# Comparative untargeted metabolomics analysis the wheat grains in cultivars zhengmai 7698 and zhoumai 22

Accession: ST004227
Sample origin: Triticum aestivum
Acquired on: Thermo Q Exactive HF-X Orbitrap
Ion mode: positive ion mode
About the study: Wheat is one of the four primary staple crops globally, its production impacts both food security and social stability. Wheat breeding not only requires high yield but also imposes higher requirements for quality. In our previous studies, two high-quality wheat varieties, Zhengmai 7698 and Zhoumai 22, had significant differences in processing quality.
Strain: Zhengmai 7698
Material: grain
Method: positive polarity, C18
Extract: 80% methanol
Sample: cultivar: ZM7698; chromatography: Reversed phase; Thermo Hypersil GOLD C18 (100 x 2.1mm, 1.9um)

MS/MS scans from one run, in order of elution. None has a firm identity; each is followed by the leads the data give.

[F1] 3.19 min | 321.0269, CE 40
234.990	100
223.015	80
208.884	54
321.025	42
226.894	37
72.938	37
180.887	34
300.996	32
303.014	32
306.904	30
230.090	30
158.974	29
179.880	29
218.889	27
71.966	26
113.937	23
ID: Likely inorganic or metal-containing ion. (p = 0.65) The spectrum may be mixed.

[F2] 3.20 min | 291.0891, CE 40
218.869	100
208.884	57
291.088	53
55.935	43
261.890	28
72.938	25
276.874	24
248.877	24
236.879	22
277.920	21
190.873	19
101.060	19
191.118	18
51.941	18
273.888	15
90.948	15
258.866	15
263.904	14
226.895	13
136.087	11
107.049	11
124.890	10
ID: Likely inorganic or metal-containing ion. (p = 0.80) The spectrum may be mixed.

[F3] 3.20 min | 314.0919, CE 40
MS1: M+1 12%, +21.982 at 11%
136.062	100	C5H6N5+ protonated adenine
97.029	38	C5H5O2+
314.089	16	C11H16N5O4S+ (precursor)
219.164	9
296.081	5	C11H14N5O3S+ (H2O lost)
164.057	4	C6H6N5O+
ID: Likely 5'-Deoxy-5'-(methylsulfinyl)adenosine, C[S+]([O-])CC1OC(n2cnc3c(N)ncnc32)C(O)C1O (C11H15N5O4S, [M+H]+). (p = 0.72).
Structure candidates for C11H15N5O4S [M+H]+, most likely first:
  5'-Deoxy-5'-(methylsulfinyl)adenosine, C[S+]([O-])CC1OC(n2cnc3c(N)ncnc32)C(O)C1O: 0.72
  something else: 0.28

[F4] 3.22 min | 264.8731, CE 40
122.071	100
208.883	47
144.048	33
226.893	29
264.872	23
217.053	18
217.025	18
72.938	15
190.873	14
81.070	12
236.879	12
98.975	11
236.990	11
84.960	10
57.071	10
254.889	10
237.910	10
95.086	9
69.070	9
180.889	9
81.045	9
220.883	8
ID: By mass alone: 57.071 C4H9+. No confident formula. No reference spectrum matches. The spectrum may be mixed.

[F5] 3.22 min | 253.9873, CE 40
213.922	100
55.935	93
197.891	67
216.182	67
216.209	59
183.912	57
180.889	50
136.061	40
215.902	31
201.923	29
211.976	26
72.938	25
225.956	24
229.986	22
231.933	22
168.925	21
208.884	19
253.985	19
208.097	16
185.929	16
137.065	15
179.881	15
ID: Likely inorganic or metal-containing ion. (p = 0.80) The spectrum may be mixed.

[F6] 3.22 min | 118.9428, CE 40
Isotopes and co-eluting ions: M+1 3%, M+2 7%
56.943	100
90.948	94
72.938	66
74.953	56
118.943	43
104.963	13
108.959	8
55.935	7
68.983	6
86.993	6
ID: Likely inorganic or metal-containing ion. (p = 0.80)

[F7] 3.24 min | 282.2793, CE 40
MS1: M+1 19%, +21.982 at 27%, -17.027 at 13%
282.279	100	C18H36NO+ (precursor)
253.881	27
69.071	24	C5H9+
83.086	22	C6H11+
97.102	20	C7H13+
57.071	19	C4H9+
265.253	18	C18H33O+ (NH3 lost)
55.055	16	C4H7+
247.242	16	C18H31+ (H2O + NH3 lost)
180.888	14
219.743	13
197.891	13
81.070	11	C6H9+
71.086	10	C5H11+
111.117	9	C8H15+
95.086	9	C7H11+
111.081	8	C7H11O+
109.101	8	C8H13+
121.101	8	C9H13+
263.905	8
226.894	8
97.065	7	C6H9O+
ID: Ion formula C18H36NO+; adduct and structure open. (p = 0.98)

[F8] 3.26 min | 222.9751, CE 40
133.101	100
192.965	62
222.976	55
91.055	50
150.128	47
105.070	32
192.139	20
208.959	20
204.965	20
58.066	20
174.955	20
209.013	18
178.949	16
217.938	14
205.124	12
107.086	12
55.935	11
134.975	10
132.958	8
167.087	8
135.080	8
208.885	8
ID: Precursor loses CH2O to 192.965. No confident formula. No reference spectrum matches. The spectrum may be mixed.

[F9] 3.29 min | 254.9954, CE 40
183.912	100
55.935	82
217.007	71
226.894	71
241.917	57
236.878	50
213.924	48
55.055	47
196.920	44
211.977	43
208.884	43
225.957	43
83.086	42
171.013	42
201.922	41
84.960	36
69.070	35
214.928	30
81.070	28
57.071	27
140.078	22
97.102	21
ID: Likely inorganic or metal-containing ion. (p = 0.65) The spectrum may be mixed.

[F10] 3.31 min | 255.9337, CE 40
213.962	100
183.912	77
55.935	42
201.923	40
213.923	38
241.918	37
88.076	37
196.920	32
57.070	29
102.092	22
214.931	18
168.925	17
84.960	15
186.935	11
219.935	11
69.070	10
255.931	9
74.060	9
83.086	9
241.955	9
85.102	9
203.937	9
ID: Likely inorganic or metal-containing ion. (p = 0.80) The spectrum may be mixed.

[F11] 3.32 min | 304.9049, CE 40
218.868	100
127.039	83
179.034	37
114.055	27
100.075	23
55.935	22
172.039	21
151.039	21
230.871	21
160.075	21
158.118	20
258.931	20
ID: No confident formula. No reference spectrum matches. The spectrum may be mixed.

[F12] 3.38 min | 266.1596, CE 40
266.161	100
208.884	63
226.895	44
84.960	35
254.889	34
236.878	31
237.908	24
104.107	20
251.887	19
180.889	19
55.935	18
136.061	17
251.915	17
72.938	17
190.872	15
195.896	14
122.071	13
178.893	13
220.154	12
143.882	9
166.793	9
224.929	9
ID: Precursor loses C6H10O5 to 104.107. By mass alone: 122.071 C6H8N3+, 104.107 C5H14NO+. No confident formula. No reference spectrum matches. The spectrum may be mixed.

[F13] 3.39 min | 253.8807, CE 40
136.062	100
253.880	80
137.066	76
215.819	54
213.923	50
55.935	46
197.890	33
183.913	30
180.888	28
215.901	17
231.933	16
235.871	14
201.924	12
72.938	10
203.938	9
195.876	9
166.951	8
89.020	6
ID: Likely inorganic or metal-containing ion. (p = 0.80) The spectrum may be mixed.

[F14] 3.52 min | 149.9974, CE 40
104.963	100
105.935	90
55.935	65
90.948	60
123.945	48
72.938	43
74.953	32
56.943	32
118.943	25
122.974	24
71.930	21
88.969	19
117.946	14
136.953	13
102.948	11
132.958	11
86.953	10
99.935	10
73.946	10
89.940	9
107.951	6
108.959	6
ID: Likely inorganic or metal-containing ion. (p = 0.80) The spectrum may be mixed.

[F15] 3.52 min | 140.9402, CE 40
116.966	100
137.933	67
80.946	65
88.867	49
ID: Likely inorganic or metal-containing ion. (p = 0.65) The spectrum may be mixed.

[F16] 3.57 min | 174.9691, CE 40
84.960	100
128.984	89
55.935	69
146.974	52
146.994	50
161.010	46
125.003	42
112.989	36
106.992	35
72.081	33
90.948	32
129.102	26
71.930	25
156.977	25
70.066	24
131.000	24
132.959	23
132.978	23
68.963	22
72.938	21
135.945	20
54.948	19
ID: Precursor loses CO to 146.974. No confident formula. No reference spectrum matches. The spectrum may be mixed.

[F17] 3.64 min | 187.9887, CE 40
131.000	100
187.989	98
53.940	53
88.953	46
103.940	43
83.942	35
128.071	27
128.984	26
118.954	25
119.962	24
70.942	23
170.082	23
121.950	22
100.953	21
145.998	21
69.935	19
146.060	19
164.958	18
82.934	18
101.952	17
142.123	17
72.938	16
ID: Likely inorganic or metal-containing ion. (p = 0.65) The spectrum may be mixed.

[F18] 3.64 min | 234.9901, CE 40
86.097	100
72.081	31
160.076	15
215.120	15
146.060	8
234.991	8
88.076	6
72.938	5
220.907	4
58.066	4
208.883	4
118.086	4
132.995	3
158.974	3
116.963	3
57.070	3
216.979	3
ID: No confident formula. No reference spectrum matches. The spectrum may be mixed.

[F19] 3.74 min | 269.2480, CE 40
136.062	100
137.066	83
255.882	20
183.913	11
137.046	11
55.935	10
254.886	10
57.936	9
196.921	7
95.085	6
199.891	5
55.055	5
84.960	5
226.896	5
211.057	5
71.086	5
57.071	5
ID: By mass alone: 95.085 C7H11+, 55.055 C4H7+. No confident formula. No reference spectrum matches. The spectrum may be mixed.

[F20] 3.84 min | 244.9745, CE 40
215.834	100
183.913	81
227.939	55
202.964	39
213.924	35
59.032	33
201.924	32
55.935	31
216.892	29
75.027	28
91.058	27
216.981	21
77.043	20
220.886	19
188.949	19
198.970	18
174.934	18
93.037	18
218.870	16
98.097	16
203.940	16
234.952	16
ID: Likely inorganic or metal-containing ion. (p = 0.80) The spectrum may be mixed.

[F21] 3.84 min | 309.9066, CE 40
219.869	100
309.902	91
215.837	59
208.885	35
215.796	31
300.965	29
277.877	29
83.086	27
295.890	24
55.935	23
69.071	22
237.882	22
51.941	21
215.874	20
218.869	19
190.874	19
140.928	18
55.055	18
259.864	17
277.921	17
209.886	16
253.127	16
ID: Likely inorganic or metal-containing ion. (p = 0.65) The spectrum may be mixed.

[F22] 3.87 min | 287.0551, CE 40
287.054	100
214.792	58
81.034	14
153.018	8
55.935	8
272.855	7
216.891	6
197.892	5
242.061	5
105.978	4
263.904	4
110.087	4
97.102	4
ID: Likely inorganic or metal-containing ion. (p = 0.65)
